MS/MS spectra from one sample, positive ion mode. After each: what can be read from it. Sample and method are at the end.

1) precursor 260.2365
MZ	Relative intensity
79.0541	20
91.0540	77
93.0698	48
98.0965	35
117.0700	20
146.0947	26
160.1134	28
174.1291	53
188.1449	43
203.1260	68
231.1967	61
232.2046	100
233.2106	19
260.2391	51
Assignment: Neutral losses: C2H4 to 232.2046. By mass alone: 117.0700 C9H9+, 98.0965 C6H12N+, 93.0698 C7H9+, 91.0540 C7H7+, 79.0541 C6H7+. No formula scored well. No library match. Elutes at 491 s.

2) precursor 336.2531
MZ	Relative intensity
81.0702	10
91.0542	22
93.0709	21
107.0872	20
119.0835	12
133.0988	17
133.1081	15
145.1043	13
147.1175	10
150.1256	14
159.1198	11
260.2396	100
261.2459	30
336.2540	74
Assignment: Composition C20H34NO3+; not identified further. Elutes at 461 s.

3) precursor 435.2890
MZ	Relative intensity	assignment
105.0700	12	C8H9+
107.0853	11	C8H11+
109.0654	100	C7H9O+
119.0863	21	C9H11+
133.1002	10	C10H13+
135.0807	17	C9H11O+
145.1015	10	C11H13+
151.0757	28	C9H11O2+
157.1005	24	C12H13+
181.1221	12	C11H17O2+
209.1534	12	C13H21O2+
221.1577	11
343.2349	15
435.2917	32	C29H39O3+ (precursor)
Assignment: Tentative composition C29H39O3+. Confidence 0.61. Elutes at 604 s.

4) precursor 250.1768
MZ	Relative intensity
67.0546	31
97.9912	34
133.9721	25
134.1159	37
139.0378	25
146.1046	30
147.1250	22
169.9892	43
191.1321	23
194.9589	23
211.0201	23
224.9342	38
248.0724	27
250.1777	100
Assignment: Tentative composition C13H25NNaO2+. This ion alone may not settle the call. Some main peaks are unassigned, so the spectrum may be mixed. Elutes at 503 s.

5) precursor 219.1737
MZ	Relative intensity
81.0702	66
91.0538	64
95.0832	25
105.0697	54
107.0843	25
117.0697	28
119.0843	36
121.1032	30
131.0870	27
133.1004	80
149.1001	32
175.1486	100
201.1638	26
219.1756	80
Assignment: Neutral losses: H2O to 201.1638. Formula candidates: C15H23O+, score 0.93. Under C15H23O+: fragments: 201.1638 C15H21+, 175.1486 C13H19+, 133.1004 C10H13+, 119.0843 C9H11+, 117.0697 C9H9+, 107.0843 C8H11+, 105.0697 C8H9+, 91.0538 C7H7+, 81.0702 C6H9+. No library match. Elutes at 599 s.

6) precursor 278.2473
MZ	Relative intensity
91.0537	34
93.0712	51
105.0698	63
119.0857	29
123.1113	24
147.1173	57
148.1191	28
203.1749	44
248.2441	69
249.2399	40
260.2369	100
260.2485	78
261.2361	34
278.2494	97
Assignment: Neutral losses: H2O to 260.2369. By mass alone: 147.1173 C11H15+, 119.0857 C9H11+, 105.0698 C8H9+, 91.0537 C7H7+. No formula scored well. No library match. Elutes at 475 s.

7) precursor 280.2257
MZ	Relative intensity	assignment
81.0689	18	C6H9+ (C11H21NO2 lost)
84.0813	16	C5H10N+ (C12H20O2 lost)
95.0867	31
105.0693	27	C8H9+ (C9H21NO2 lost)
107.0854	25	C8H11+ (C9H19NO2 lost)
109.1013	20	C8H13+ (C9H17NO2 lost)
114.0914	30	C6H12NO+ (C11H18O lost)
119.0853	53	C9H11+ (C8H19NO2 lost)
121.1032	20
133.0990	23
147.1166	77	C11H15+ (C6H15NO2 lost)
203.1817	100
264.2329	16
280.2267	70	C17H30NO2+ (precursor)
Assignment: C17H30NO2+; most likely C17H29NO2 as [M+H]+. No structure assigned. Confidence 0.75. Elutes at 454 s.

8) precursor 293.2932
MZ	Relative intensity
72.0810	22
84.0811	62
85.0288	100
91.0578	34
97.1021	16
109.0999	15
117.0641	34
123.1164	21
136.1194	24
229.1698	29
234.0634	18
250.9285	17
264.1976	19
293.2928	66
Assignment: By mass alone: 123.1164 C9H15+, 85.0288 C4H5O2+, 84.0811 C5H10N+, 72.0810 C4H10N+. No formula scored well. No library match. Elutes at 434 s.

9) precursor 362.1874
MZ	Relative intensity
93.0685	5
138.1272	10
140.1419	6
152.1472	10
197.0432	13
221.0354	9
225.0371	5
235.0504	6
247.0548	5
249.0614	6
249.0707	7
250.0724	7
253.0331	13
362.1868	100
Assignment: By mass alone: 138.1272 C9H16N+. No formula scored well. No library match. Elutes at 437 s.

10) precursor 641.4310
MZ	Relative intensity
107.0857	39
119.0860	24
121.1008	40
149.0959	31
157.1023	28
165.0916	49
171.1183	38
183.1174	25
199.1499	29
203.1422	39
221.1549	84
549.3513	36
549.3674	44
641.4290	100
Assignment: By mass alone: 165.0916 C10H13O2+, 149.0959 C10H13O+, 121.1008 C9H13+, 119.0860 C9H11+, 107.0857 C8H11+. No formula scored well. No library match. Elutes at 568 s.

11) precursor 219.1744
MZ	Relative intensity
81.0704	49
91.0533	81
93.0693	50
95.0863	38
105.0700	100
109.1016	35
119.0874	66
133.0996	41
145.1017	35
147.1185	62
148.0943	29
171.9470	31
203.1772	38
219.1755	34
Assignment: Composition C15H23O+; not identified further. Some main peaks are unassigned, so the spectrum may be mixed. Elutes at 528 s.

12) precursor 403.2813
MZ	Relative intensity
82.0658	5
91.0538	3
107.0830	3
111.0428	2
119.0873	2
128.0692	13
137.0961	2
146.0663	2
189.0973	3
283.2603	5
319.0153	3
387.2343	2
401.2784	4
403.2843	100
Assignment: By mass alone: 137.0961 C9H13O+, 91.0538 C7H7+, 82.0658 C5H8N+. No formula scored well. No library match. Elutes at 548 s.

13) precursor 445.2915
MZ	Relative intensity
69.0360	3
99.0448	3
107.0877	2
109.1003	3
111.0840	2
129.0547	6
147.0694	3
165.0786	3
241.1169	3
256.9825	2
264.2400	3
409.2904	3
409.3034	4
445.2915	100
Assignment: Tentative composition C25H42NaO5+. Elutes at 580 s.

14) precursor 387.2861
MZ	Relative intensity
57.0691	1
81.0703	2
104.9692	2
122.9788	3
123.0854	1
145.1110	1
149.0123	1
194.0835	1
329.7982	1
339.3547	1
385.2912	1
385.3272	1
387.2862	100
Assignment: Tentative composition C23H40NaO3+. This ion alone may not settle the call. Elutes at 623 s.

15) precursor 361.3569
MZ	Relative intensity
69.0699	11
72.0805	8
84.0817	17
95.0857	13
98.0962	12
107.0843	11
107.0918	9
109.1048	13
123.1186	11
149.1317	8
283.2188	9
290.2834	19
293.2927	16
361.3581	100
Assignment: Tentative composition C24H45N2+. Elutes at 463 s.

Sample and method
Source: Dictyotales
Mass spectrometer: UHPLC-ESI-MS qTof
Preparation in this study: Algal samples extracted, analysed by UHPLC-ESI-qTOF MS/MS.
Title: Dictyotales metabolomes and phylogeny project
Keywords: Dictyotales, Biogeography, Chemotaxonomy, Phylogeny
